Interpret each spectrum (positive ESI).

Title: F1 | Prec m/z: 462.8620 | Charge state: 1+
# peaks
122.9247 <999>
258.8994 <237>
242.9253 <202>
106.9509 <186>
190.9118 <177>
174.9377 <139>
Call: Likely inorganic or metal-containing ion. Elutes at 106 s.

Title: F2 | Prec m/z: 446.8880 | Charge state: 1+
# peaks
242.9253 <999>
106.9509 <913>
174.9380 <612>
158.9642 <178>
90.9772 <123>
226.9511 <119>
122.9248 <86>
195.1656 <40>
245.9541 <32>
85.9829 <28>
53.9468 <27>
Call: Likely inorganic or metal-containing ion. Elutes at 106 s.

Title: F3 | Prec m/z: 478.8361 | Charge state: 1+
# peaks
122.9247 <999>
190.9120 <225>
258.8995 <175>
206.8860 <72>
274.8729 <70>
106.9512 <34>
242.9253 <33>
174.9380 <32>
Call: Likely inorganic or metal-containing ion. Elutes at 106 s.

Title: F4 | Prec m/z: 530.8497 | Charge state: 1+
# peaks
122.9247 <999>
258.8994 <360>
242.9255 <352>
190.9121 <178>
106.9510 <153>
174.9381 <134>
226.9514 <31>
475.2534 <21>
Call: Likely inorganic or metal-containing ion. Elutes at 106 s.

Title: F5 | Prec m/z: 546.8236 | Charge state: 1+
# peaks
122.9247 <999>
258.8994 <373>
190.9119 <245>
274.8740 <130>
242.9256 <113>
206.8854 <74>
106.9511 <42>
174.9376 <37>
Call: Likely inorganic or metal-containing ion. Elutes at 106 s.

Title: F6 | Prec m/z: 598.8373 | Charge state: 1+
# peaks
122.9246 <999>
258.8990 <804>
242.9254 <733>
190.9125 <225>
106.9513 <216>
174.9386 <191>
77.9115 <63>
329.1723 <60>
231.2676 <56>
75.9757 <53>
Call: Likely inorganic or metal-containing ion. Elutes at 106 s.

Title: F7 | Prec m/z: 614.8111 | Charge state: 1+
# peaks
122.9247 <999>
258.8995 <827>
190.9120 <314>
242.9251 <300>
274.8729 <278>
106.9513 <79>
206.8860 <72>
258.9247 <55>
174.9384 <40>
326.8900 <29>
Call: Likely inorganic or metal-containing ion. Elutes at 106 s.

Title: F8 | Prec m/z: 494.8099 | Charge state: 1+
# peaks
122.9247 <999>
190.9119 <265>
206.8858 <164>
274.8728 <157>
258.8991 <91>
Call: Likely inorganic or metal-containing ion. Elutes at 107 s.

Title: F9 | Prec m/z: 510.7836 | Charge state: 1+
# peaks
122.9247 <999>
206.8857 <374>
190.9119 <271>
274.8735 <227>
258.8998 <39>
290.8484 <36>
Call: Likely inorganic or metal-containing ion. Elutes at 107 s.

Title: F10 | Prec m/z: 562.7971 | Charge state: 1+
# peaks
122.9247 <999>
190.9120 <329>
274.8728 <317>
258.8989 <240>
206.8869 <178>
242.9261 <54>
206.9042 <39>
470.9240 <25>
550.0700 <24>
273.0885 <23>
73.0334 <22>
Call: Likely inorganic or metal-containing ion. Elutes at 107 s.

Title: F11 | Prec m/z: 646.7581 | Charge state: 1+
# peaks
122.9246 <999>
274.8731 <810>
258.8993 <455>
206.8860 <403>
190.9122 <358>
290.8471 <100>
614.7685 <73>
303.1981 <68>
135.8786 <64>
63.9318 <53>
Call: Likely inorganic or metal-containing ion. Elutes at 107 s.

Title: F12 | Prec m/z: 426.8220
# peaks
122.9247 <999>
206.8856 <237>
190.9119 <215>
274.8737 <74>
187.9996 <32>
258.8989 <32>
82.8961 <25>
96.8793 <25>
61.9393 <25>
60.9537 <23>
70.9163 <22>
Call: Likely inorganic or metal-containing ion. Elutes at 107 s.

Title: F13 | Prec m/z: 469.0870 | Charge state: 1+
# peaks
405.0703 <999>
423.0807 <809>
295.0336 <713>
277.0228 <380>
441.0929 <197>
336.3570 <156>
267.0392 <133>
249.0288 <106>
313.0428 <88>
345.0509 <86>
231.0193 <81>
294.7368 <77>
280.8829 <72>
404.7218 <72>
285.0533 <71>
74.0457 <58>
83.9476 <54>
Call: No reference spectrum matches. Candidate ion formulas, none certain: C20H18N2NaO10+ (77% of fragment height). Neutral losses: CO to 441.0929, CH2O2 to 423.0807, CH2O2 + H2O to 405.0703. Elutes at 113 s.

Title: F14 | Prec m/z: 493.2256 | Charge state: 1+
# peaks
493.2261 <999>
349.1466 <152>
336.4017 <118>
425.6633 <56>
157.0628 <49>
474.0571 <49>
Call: Best ion formula, uncertain: C20H38NaO12+. Elutes at 199 s.

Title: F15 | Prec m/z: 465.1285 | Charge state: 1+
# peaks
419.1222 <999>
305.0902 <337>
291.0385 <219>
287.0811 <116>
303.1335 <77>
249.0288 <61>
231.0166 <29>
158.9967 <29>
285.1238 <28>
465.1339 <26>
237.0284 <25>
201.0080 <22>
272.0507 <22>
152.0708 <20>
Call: Likely metal adduct ion. Elutes at 217 s.

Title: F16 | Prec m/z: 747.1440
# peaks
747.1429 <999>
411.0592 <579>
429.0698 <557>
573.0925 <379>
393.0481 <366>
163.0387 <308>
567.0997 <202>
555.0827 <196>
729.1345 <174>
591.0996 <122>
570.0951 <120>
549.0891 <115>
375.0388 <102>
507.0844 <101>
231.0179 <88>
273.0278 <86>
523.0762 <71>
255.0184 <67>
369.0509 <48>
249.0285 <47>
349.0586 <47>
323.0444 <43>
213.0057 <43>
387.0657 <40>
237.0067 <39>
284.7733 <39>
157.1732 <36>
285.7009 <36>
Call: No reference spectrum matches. Candidate ion formulas, none certain: C22H39N2O22S2+ (100% of fragment height). Neutral losses: H2O to 729.1345. Elutes at 225 s.

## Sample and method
Source: Pachypodium horombense
Mass spectrometer: Orbitrap Fusion
Material: leaf
Setting: botanical garden, adult live plants
Data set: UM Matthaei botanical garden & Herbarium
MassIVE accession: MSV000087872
